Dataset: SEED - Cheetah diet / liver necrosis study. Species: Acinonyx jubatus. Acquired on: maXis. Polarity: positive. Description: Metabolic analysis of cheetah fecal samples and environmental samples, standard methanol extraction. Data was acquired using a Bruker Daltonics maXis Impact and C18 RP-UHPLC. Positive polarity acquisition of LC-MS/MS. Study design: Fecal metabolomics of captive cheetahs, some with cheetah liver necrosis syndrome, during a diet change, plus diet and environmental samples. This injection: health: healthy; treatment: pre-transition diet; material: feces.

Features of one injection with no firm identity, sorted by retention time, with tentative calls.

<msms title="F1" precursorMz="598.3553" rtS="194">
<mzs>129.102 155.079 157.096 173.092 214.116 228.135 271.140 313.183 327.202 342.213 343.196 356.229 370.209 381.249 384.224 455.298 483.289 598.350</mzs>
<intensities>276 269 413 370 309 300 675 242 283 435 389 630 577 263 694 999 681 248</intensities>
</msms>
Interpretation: C27H48N7O8+; most likely C27H47N7O8 as [M+H]+. No structure assigned.
Peak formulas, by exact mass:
- m/z 129.102 C6H13N2O+
- m/z 155.079 C5H9N5O+•
- m/z 173.092 C7H13N2O3+
- m/z 214.116 C7H14N6O2+•
- m/z 313.183 C9H25N6O6+
- m/z 343.196 C15H27N4O5+
- m/z 384.224 C17H30N5O5+
- m/z 483.289 C22H39N6O6+
- m/z 598.350 precursor

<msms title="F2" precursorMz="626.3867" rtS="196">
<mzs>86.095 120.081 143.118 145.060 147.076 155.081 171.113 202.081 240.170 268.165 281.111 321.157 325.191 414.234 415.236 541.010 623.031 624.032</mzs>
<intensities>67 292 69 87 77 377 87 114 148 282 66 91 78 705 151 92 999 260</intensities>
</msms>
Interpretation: Low-mass fragments fit 147.076 C5H11N2O3+, 145.060 C5H9N2O3+, 143.118 C7H15N2O+, 120.081 C8H10N+. Commonly read as 120.081 (phenylalanine immonium), though other structures fit.

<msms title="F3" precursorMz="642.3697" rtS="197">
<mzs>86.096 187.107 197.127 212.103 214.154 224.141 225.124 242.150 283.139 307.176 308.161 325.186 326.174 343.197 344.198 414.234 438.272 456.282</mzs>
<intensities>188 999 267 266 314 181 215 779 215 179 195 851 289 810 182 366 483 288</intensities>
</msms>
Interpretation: Low-mass fragments fit 86.096 C5H12N+. Commonly read as 86.096 (leucine or isoleucine immonium), though other structures fit.

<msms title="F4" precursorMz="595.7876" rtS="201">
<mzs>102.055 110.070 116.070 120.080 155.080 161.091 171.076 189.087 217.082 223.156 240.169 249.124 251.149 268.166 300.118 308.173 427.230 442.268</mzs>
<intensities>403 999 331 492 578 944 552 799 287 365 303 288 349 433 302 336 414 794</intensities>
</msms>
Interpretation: Low-mass fragments fit 171.076 C7H11N2O3+, 161.091 C6H13N2O3+, 120.080 C8H10N+, 116.070 C5H10NO2+, 110.070 C5H8N3+, 102.055 C4H8NO2+. Commonly read as 120.080 (phenylalanine immonium), 110.070 (histidine immonium), though other structures fit.

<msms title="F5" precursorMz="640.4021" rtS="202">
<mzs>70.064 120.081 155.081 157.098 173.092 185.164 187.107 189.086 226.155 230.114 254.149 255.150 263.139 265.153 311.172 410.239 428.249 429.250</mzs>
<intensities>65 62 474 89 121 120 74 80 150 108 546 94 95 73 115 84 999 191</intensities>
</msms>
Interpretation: C30H54N7O8+; most likely C30H53N7O8 as [M+H]+. No structure assigned. Class: Polypeptides.
Peak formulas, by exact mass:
- m/z 70.064 C4H8N+
- m/z 120.081 C8H10N+
- m/z 155.081 C7H11N2O2+
- m/z 173.092 C7H13N2O3+
- m/z 185.164 C10H21N2O+
- m/z 187.107 C8H15N2O3+
- m/z 189.086 C7H13N2O4+
- m/z 226.155 C11H20N3O2+
- m/z 230.114 C10H12N7+
- m/z 254.149 C12H20N3O3+
- m/z 263.139 C14H19N2O3+
- m/z 410.239 C19H32N5O5+
- m/z 428.249 C19H34N5O6+

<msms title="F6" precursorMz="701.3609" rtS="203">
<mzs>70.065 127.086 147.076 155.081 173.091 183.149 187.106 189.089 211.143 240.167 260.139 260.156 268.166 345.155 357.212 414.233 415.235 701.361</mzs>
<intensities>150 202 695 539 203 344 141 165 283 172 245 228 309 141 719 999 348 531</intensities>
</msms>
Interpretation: Candidate ion formulas, none certain: C39H47F2N6O4+ 0.30; C36H48F3N6O5+ 0.12. Low-mass fragments fit 173.091 C7H13N2O3+, 147.076 C5H11N2O3+, 70.065 C4H8N+.

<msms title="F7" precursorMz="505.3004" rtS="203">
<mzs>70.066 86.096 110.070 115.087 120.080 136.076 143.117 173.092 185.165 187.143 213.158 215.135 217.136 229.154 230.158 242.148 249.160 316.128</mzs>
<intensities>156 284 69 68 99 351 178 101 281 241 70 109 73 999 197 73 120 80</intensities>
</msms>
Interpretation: Tentatively CCC(C)C(NC(=O)C1CCCN1C(=O)C(NC(=O)C(N)Cc1ccc(O)cc1)C(C)CC)C(=O)O or a related isomer (C26H40N4O6, [M+H]+). A better scan would help confirm this.
Peak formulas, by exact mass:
- m/z 70.066 C4H8N+
- m/z 86.096 C5H12N+
- m/z 110.070 C5H8N3+
- m/z 115.087 C5H11N2O+
- m/z 120.080 C8H10N+
- m/z 136.076 C8H10NO+
- m/z 143.117 C7H15N2O+
- m/z 173.092 C7H13N2O3+
- m/z 185.165 C10H21N2O+
- m/z 187.143 C9H19N2O2+
- m/z 213.158 C11H21N2O2+
- m/z 229.154 C11H21N2O3+
- m/z 242.148 C11H20N3O3+
- m/z 316.128 C16H18N3O4+

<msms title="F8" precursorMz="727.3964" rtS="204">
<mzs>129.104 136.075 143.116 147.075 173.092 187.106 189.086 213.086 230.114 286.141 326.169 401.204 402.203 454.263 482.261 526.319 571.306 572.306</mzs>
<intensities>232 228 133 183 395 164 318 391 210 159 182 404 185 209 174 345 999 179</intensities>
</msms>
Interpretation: Low-mass fragments fit 173.092 C7H13N2O3+.

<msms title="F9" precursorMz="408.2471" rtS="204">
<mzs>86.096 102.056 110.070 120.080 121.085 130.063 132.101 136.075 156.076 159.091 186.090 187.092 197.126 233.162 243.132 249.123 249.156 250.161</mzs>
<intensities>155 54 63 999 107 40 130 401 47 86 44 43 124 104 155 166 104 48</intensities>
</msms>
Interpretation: Tentatively Neurotensin 11-13, CCC(C)C(NC(=O)C(N)Cc1ccc(O)cc1)C(=O)NC(CC(C)C)C(=O)O or a related isomer (C21H33N3O5, [M+H]+). A better scan would help confirm this.
Structure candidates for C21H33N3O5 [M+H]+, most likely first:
- Tyr-Leu-Leu, CC(C)CC(NC(=O)C(CC(C)C)NC(=O)C(N)Cc1ccc(O)cc1)C(=O)O, p=0.13
- Neurotensin 11-13, CCC(C)C(NC(=O)C(N)Cc1ccc(O)cc1)C(=O)NC(CC(C)C)C(=O)O, p=0.04
- Tyr-Leu-Ile, CCC(C)C(NC(=O)C(CC(C)C)NC(=O)C(N)Cc1ccc(O)cc1)C(=O)O, p=0.03
- none of these, p=0.80
Peak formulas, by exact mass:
- m/z 86.096 C5H12N+
- m/z 110.070 C5H8N3+
- m/z 120.080 C8H10N+
- m/z 132.101 C6H14NO2+
- m/z 136.075 C8H10NO+
- m/z 156.076 C6H10N3O2+
- m/z 159.091 C10H11N2+
- m/z 186.090 C12H12NO+
- m/z 249.123 C13H17N2O3+

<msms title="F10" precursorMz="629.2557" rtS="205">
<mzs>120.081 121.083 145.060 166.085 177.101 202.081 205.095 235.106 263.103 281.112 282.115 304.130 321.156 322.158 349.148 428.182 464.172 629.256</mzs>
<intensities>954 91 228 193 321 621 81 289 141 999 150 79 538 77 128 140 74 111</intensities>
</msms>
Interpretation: Low-mass fragments fit 145.060 C5H9N2O3+, 120.081 C8H10N+. Commonly read as 120.081 (phenylalanine immonium), though other structures fit.

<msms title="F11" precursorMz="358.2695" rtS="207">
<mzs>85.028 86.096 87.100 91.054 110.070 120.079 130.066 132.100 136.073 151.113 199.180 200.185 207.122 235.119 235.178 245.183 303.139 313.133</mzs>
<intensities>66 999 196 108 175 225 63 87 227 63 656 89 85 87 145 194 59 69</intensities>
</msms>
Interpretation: Tentatively Leu-Leu-Ile, CCC(C)C(NC(=O)C(CC(C)C)NC(=O)C(N)CC(C)C)C(=O)O or a related isomer (C18H35N3O4, [M+H]+).
Structure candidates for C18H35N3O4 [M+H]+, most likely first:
- Leu-leu-leu, CC(C)CC(N)C(=O)NC(CC(C)C)C(=O)NC(CC(C)C)C(=O)O, p=0.13
- Leu-Leu-Ile, CCC(C)C(NC(=O)C(CC(C)C)NC(=O)C(N)CC(C)C)C(=O)O, p=0.04
- Ile-Ile-Ile, CCC(C)C(N)C(=O)NC(C(=O)NC(C(=O)O)C(C)CC)C(C)CC, p=0.03
- none of these, p=0.80
Peak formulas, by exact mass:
- m/z 85.028 C4H5O2+
- m/z 86.096 C5H12N+
- m/z 91.054 C7H7+
- m/z 110.070 C5H8N3+
- m/z 120.079 C8H10N+
- m/z 199.180 C11H23N2O+

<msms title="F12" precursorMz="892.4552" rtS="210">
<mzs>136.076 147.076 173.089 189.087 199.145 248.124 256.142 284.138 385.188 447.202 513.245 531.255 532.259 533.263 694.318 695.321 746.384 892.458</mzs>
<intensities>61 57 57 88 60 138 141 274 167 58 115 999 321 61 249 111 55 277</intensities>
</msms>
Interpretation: [M+H]+ of C44H61N9O11; probably CC(C)C(N)C(=O)NC(C(=O)NC(Cc1ccc(O)cc1)C(=O)N1CCCC1C(=O)NC(Cc1c[nH]c2ccccc12)C(=O)NC(C(=O)NC(CCC(N)=O)C(=O)O)C(C)O)C(C)C or a near isomer. Class: Polypeptides.
Structure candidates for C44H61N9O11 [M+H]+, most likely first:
- CC(C)C(N)C(=O)NC(C(=O)NC(Cc1ccc(O)cc1)C(=O)N1CCCC1C(=O)NC(Cc1c[nH]c2ccccc12)C(=O)NC(C(=O)NC(CCC(N)=O)C(=O)O)C(C)O)C(C)C, p=0.76
- none of these, p=0.24
Peak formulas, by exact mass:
- m/z 136.076 C8H10NO+
- m/z 147.076 C5H11N2O3+
- m/z 189.087 C7H13N2O4+
- m/z 199.145 C10H19N2O2+
- m/z 284.138 C16H18N3O2+
- m/z 892.458 precursor

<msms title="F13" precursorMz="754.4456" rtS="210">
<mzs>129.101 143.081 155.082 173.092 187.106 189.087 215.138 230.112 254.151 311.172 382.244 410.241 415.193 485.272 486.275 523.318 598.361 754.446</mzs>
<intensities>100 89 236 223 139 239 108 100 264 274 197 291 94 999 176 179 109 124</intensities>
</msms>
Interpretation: Low-mass fragments fit 173.092 C7H13N2O3+, 143.081 C6H11N2O2+.

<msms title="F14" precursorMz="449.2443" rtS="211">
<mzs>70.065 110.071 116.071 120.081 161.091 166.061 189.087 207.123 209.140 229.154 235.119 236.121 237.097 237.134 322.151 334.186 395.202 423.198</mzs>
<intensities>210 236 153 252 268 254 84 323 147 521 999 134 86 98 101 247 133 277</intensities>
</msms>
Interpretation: Reads as magnesium adduct ion (MgC17H37N4O8+).

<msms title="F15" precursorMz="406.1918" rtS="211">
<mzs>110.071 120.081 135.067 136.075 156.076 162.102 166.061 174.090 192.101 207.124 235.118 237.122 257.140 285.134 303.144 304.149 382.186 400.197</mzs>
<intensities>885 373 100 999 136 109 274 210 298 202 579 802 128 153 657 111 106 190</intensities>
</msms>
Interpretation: Low-mass fragments fit 162.102 C9H12N3+, 156.076 C6H10N3O2+, 120.081 C8H10N+, 110.071 C5H8N3+. Commonly read as 120.081 (phenylalanine immonium), 110.071 (histidine immonium), though other structures fit.

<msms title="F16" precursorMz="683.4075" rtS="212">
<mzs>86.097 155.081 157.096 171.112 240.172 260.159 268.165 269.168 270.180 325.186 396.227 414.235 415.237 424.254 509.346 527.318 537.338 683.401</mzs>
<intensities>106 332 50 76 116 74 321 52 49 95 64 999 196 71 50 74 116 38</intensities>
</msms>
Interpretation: C31H55N8O9+; most likely C31H54N8O9 as [M+H]+. No structure assigned.
Peak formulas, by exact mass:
- m/z 86.097 C5H12N+
- m/z 155.081 C7H11N2O2+
- m/z 157.096 C7H13N2O2+
- m/z 171.112 C8H15N2O2+
- m/z 260.159 C11H22N3O4+
- m/z 268.165 C13H22N3O3+
- m/z 270.180 C13H24N3O3+
- m/z 414.235 C18H32N5O6+
- m/z 537.338 C26H45N6O6+
- m/z 683.401 precursor

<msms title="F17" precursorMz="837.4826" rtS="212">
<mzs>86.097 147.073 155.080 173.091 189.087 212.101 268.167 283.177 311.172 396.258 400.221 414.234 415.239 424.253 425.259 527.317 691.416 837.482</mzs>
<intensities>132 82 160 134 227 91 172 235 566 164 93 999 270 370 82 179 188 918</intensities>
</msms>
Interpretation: Low-mass fragments fit 173.091 C7H13N2O3+.

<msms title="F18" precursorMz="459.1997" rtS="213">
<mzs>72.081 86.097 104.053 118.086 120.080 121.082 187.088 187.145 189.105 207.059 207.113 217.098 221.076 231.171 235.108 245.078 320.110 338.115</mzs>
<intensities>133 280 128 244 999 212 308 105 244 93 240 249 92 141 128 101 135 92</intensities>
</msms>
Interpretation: Low-mass fragments fit 120.080 C8H10N+, 118.086 C5H12NO2+, 72.081 C4H10N+. Commonly read as 120.080 (phenylalanine immonium), though other structures fit.

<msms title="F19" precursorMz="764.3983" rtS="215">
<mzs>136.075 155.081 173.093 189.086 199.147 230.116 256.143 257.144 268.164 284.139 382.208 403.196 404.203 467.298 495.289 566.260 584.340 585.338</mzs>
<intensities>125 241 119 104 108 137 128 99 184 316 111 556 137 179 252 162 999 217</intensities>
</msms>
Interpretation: Tentatively CC(C)C(N)C(=O)NC(C(=O)NC(Cc1ccc(O)cc1)C(=O)N1CCCC1C(=O)NC(Cc1c[nH]c2ccccc12)C(=O)NC(C(=O)O)C(C)O)C(C)C or a related isomer (C39H53N7O9, [M+H]+). Class: Polypeptides. A better scan would help confirm this.
Structure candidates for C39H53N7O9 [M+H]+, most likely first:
- CC(C)C(N)C(=O)NC(C(=O)NC(Cc1ccc(O)cc1)C(=O)N1CCCC1C(=O)NC(Cc1c[nH]c2ccccc12)C(=O)NC(C(=O)O)C(C)O)C(C)C, p=0.67
- none of these, p=0.33
Peak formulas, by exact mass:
- m/z 136.075 C8H10NO+
- m/z 155.081 C7H11N2O2+
- m/z 189.086 C7H13N2O4+
- m/z 199.147 C15H19+
- m/z 230.116 C14H16NO2+
- m/z 256.143 C15H18N3O+
- m/z 257.144 C7H21N4O6+
- m/z 268.164 C13H22N3O3+
- m/z 284.139 C16H18N3O2+
- m/z 566.260 C29H36N5O7+

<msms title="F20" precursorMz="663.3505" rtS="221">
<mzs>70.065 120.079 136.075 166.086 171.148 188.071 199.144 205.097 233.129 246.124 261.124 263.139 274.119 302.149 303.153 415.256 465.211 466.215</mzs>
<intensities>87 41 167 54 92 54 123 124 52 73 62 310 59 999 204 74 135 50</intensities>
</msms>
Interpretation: [M+H]+ of C35H46N6O7; probably Tynorphin, CC(C)C(N)C(=O)NC(C(=O)NC(Cc1ccc(O)cc1)C(=O)N1CCCC1C(=O)NC(Cc1c[nH]c2ccccc12)C(=O)O)C(C)C or a near isomer. Class: Polypeptides.
Structure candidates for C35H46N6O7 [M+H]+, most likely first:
- Tynorphin, CC(C)C(N)C(=O)NC(C(=O)NC(Cc1ccc(O)cc1)C(=O)N1CCCC1C(=O)NC(Cc1c[nH]c2ccccc12)C(=O)O)C(C)C, p=0.73
- none of these, p=0.27
Peak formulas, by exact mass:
- m/z 70.065 C4H8N+
- m/z 136.075 C8H10NO+
- m/z 166.086 C9H12NO2+
- m/z 171.148 C9H19N2O+
- m/z 199.144 C10H19N2O2+
- m/z 205.097 C11H13N2O2+
- m/z 246.124 C13H16N3O2+
- m/z 261.124 C14H17N2O3+
- m/z 263.139 C14H19N2O3+
- m/z 274.119 C14H16N3O3+
- m/z 302.149 C16H20N3O3+
- m/z 465.211 C25H29N4O5+

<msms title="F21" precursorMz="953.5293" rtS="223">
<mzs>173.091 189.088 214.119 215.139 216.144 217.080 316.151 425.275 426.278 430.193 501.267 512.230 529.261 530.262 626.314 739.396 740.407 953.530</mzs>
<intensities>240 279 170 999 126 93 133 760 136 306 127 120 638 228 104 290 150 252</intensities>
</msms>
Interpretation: Tentatively CC(C)CC(NC(=O)C(N)CC(N)=O)C(=O)NC(CCC(=O)O)C(=O)NC(C(=O)NC(CO)C(=O)N1CCCC1C(=O)N1CCCC1C(=O)NC(C(=O)NC(C(=O)O)C(C)C)C(C)C)C(C)C or a related isomer (C43H72N10O14, [M+H]+).
Peak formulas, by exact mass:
- m/z 173.091 C7H13N2O3+
- m/z 189.088 C8H9N6+
- m/z 214.119 C9H16N3O3+
- m/z 215.139 C10H19N2O3+
- m/z 217.080 C8H13N2O5+
- m/z 316.151 C14H18N7O2+
- m/z 953.530 precursor

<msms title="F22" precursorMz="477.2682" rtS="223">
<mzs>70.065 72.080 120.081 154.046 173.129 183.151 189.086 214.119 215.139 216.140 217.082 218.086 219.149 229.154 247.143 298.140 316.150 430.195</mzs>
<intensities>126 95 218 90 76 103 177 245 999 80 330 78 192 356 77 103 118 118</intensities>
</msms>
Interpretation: Low-mass fragments fit 120.081 C8H10N+, 72.080 C4H10N+, 70.065 C4H8N+. Commonly read as 120.081 (phenylalanine immonium), though other structures fit.

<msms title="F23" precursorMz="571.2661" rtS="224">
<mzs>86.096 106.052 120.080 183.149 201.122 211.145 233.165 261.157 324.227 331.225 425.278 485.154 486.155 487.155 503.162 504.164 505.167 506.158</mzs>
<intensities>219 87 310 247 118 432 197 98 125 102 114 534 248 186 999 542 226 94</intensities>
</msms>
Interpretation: Tentative composition C23H39N8O7S+. This spectrum alone may not be enough to confirm it.
Structure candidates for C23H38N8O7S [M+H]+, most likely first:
- CSCCC(NC(=O)C(NC(=O)CNC(=O)C(CCC(N)=O)NC(=O)C(N)Cc1cnc[nH]1)C(C)C)C(=O)O, p=0.32
- none of these, p=0.68
Peak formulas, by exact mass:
- m/z 86.096 C5H12N+
- m/z 120.080 C8H10N+
- m/z 183.149 C10H19N2O+
- m/z 233.165 C14H21N2O+
- m/z 261.157 C11H17N8+
- m/z 324.227 C17H30N3O3+
- m/z 425.278 C19H37N8OS+
- m/z 485.154 C17H25N8O7S+ (loss of C6H14)

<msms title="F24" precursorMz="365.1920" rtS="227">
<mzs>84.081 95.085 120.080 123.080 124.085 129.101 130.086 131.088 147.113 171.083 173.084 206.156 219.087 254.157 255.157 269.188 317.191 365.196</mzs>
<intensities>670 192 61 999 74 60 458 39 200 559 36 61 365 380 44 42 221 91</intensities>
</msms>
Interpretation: C16H33N2O3S2+; most likely C16H32N2O3S2 as [M+H]+. No structure assigned. Class: Carboxylic acids and derivatives.
Structure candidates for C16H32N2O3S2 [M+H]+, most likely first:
- CSCCC(CCCCC(=O)NCCCCC(N)C(=O)O)SC (in silico), p=0.18
- none of these, p=0.82
Peak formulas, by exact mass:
- m/z 84.081 C5H10N+
- m/z 95.085 C7H11+
- m/z 120.080 C8H10N+
- m/z 123.080 C8H11O+
- m/z 129.101 C6H13N2O+
- m/z 130.086 C6H12NO2+
- m/z 147.113 C6H15N2O2+
- m/z 171.083 C9H15OS+
- m/z 206.156 C10H24NOS+
- m/z 219.087 C10H19OS2+
- m/z 254.157 C14H24NOS+

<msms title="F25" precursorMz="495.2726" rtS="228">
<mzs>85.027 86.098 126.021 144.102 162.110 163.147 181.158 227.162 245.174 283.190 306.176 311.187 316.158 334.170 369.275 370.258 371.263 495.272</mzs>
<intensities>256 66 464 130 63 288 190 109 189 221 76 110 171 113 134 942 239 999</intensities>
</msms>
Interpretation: C22H43N2O8S+; most likely C22H42N2O8S as [M+H]+. No structure assigned.
Structure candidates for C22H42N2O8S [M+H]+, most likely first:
- C[N+](C)(C)CC(CC(=O)[O-])OC(=O)CCCCCCCCCCCC(=O)NCCS(=O)(=O)O (in silico), p=0.21
- none of these, p=0.79
Peak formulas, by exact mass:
- m/z 85.027 C4H5O2+
- m/z 144.102 C7H14NO2+
- m/z 163.147 C12H19+
- m/z 181.158 C12H21O+
- m/z 245.174 C13H25O4+
- m/z 283.190 C16H27O4+
- m/z 311.187 C14H31O5S+
- m/z 316.158 C15H26NO4S+
- m/z 369.275 C20H37N2O4+
- m/z 370.258 C20H36NO5+
- m/z 495.272 precursor
